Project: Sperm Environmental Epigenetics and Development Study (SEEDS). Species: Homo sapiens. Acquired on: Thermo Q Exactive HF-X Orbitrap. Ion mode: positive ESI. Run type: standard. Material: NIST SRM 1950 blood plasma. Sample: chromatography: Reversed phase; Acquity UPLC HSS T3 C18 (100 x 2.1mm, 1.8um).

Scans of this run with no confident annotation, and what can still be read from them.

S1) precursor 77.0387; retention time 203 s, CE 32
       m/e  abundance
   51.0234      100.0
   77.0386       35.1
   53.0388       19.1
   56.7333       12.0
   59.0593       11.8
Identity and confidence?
Composition C6H5+; not identified further. A better scan would help confirm this.
Peak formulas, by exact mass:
- 77.0386 C6H5+ precursor
- 51.0234 C4H3+ (C2H2 lost)

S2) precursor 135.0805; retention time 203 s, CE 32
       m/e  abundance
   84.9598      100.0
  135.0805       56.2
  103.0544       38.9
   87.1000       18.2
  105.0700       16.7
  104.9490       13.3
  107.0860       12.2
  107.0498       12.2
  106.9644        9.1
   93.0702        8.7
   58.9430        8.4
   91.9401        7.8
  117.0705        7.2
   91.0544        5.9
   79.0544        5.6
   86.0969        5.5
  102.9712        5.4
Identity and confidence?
Best ion formula, uncertain: C9H11O+. The call may need more than this one scan. The spectrum may be mixed.

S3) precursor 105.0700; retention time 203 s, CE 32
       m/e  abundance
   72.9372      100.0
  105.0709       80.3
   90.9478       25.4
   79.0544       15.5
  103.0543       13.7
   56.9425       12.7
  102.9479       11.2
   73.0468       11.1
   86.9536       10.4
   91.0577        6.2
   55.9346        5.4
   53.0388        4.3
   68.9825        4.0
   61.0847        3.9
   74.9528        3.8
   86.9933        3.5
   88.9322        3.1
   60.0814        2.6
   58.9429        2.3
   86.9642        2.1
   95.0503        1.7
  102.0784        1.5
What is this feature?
Composition C8H9+; not identified further. The spectrum may be mixed.

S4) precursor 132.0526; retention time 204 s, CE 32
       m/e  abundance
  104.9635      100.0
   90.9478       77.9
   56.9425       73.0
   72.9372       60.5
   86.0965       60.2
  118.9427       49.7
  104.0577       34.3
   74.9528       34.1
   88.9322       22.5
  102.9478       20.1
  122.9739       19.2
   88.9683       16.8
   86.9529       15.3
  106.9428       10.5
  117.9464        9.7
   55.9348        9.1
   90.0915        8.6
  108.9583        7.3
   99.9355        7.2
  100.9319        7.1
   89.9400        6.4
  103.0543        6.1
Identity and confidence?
Precursor loses CO to 104.0577. No confident formula. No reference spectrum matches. The spectrum may be mixed.

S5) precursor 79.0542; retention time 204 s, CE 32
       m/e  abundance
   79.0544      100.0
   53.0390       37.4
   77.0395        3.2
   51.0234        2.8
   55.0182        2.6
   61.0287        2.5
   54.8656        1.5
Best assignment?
Composition C6H7+; not identified further.
Peak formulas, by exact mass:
- 79.0544 C6H7+ precursor
- 53.0390 C4H5+ (C2H2 lost)
- 51.0234 C4H3+ (C2H4 lost)

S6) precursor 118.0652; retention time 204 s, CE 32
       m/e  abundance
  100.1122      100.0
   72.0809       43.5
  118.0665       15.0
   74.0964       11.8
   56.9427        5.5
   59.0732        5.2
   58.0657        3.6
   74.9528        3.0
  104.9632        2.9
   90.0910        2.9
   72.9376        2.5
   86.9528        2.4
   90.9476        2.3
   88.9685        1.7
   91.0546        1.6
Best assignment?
Composition C8H8N+; not identified further. The spectrum may be mixed.

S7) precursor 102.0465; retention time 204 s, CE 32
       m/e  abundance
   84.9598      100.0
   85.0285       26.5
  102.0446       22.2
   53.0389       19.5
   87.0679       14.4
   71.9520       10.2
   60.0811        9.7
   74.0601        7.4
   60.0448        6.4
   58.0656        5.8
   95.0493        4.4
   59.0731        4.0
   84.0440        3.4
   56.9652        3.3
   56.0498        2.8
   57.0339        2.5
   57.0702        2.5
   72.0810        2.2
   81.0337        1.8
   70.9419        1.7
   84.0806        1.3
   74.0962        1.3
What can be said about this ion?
No confident formula. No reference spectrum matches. The spectrum may be mixed.

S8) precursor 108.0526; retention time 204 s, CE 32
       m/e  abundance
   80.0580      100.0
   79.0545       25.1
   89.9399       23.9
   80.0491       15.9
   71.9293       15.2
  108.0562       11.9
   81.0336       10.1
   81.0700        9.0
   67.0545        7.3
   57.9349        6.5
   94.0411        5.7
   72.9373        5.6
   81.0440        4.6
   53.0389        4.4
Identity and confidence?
Precursor loses CO to 80.0580. No confident formula. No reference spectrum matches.

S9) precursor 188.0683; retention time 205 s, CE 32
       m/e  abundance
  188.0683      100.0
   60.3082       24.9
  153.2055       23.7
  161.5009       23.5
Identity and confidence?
Composition C9H11NNaO2+; not identified further. This ion alone may not settle the call.

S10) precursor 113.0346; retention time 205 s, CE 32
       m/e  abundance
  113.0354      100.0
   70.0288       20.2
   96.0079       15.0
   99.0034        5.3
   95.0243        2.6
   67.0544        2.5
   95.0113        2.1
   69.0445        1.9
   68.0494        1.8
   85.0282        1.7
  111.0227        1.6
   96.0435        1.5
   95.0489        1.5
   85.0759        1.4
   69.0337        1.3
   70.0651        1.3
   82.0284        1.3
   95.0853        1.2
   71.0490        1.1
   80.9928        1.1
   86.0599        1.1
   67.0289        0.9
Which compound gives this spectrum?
Tentatively Uracil, O=c1cc[nH]c(=O)[nH]1 (C4H4N2O2, [M+H]+). The spectrum may be mixed.
Structure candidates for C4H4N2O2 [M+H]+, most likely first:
- Uracil, O=c1cc[nH]c(=O)[nH]1: 67%
- something else: 33%
Peak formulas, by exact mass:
- 113.0354 C4H5N2O2+ precursor
- 96.0079 C4H2NO2+ (NH3 lost)
- 95.0243 C4H3N2O+ (H2O lost)
- 70.0288 C3H4NO+ (HNCO lost)
- 69.0445 C3H5N2+ (CO2 lost)
- 67.0289 C3H3N2+ (CH2O2 lost)

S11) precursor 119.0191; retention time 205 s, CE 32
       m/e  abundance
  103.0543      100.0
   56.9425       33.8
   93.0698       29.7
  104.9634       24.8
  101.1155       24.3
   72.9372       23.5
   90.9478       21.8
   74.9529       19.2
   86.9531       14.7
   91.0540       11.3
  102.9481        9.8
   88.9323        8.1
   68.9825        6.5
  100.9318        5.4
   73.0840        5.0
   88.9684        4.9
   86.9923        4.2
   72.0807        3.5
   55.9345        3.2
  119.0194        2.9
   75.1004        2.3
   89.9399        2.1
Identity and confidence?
Reads as inorganic or metal-containing ion. A better scan would help confirm this. The spectrum may be mixed.

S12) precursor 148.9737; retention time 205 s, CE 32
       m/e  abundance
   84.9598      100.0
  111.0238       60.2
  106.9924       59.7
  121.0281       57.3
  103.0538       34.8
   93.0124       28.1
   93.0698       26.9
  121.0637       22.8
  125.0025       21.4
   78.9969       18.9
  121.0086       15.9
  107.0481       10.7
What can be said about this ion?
No confident formula. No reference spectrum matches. The spectrum may be mixed.

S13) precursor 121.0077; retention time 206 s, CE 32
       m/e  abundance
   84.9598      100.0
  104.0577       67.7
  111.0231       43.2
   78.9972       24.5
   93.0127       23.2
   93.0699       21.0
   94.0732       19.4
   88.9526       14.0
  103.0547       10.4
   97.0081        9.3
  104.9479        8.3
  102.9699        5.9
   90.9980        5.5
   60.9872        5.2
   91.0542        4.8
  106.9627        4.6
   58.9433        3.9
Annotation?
No confident formula. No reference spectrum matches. The spectrum may be mixed.

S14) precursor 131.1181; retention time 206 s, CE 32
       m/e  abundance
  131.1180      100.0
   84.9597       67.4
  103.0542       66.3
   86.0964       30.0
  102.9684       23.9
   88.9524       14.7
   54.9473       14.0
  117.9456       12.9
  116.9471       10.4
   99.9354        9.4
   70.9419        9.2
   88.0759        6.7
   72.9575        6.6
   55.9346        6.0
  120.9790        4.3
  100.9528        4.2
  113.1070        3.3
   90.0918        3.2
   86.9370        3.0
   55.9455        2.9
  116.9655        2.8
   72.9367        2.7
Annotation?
Reads as inorganic or metal-containing ion. A better scan would help confirm this. The spectrum may be mixed.

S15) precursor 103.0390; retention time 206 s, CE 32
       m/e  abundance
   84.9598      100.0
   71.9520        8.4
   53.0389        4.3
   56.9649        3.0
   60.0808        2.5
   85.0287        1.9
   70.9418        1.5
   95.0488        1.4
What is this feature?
C4H7O3+; most likely C4H6O3 as [M+H]+. No structure assigned. Some main peaks are unassigned, so the spectrum may be mixed. The spectrum may be mixed.

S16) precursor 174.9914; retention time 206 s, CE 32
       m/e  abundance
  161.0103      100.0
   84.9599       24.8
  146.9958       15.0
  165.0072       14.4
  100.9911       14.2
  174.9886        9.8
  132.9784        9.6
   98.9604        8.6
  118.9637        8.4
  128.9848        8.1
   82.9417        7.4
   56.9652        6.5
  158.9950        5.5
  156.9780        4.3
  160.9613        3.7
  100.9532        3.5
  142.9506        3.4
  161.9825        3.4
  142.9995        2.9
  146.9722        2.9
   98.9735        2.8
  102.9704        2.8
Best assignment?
No confident formula. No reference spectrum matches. The spectrum may be mixed.

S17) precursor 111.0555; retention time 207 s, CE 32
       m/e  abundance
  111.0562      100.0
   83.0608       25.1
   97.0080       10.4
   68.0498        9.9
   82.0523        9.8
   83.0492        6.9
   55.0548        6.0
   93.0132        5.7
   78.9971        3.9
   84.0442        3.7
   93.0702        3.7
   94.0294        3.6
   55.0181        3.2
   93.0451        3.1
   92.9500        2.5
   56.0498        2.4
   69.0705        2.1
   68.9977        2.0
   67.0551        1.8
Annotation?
C5H7N2O+; most likely C5H6N2O as [M+H]+. No structure assigned. The spectrum may be mixed.
Structure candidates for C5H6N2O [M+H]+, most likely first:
- Imidazole-4-acetaldehyde, O=CCc1c[nH]cn1: 25%
- something else: 75%
Peak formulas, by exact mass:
- 111.0562 C5H7N2O+ precursor
- 94.0294 C5H4NO+ (NH3 lost)
- 93.0451 C5H5N2+ (H2O lost)
- 84.0442 C4H6NO+ (HCN lost)
- 83.0608 C4H7N2+ (CO lost)
- 68.0498 C4H6N+ (HNCO lost)
- 56.0498 C3H6N+ (C2HNO lost)
- 55.0548 C4H7+ (CN2O lost)
- 55.0181 C3H3O+ (C2H4N2 lost)

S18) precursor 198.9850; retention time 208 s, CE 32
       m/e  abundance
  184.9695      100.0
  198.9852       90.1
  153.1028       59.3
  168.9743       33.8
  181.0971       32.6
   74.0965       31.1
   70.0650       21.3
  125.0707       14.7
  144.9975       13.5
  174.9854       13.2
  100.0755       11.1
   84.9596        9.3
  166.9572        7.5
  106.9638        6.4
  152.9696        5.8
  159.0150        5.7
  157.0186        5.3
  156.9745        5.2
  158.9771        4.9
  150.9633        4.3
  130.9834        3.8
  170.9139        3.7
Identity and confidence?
Reads as inorganic or metal-containing ion. A better scan would help confirm this. The spectrum may be mixed.

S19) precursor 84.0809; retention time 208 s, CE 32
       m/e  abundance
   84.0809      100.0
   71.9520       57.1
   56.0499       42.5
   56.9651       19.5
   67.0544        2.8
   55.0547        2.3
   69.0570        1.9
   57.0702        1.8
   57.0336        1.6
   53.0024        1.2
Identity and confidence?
Composition C5H10N+; not identified further. The spectrum may be mixed.

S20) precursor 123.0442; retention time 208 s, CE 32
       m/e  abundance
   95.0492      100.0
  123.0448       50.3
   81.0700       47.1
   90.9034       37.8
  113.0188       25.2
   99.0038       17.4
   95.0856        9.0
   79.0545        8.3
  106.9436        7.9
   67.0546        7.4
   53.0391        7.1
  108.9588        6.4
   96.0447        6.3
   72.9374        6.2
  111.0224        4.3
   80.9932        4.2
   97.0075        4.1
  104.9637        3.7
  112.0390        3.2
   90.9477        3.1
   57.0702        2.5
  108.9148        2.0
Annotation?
C7H7O2+; most likely C7H6O2 as [M+H]+. No structure assigned. The spectrum may be mixed.

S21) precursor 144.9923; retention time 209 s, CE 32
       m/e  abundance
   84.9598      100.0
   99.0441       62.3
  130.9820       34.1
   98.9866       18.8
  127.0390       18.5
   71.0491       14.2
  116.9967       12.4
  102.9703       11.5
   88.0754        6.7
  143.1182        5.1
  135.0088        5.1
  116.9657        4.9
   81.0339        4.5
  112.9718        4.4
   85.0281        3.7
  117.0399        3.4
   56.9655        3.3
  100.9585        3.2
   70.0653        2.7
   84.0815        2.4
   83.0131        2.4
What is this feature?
Reads as inorganic or metal-containing ion. The spectrum may be mixed.

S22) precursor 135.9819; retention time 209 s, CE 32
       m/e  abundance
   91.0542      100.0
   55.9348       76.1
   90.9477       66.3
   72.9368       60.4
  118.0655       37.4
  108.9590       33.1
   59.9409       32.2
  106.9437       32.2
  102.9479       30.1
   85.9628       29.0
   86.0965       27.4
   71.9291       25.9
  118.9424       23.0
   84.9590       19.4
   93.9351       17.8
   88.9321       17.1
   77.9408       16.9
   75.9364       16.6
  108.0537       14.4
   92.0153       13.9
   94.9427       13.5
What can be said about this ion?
Reads as inorganic or metal-containing ion. The spectrum may be mixed.
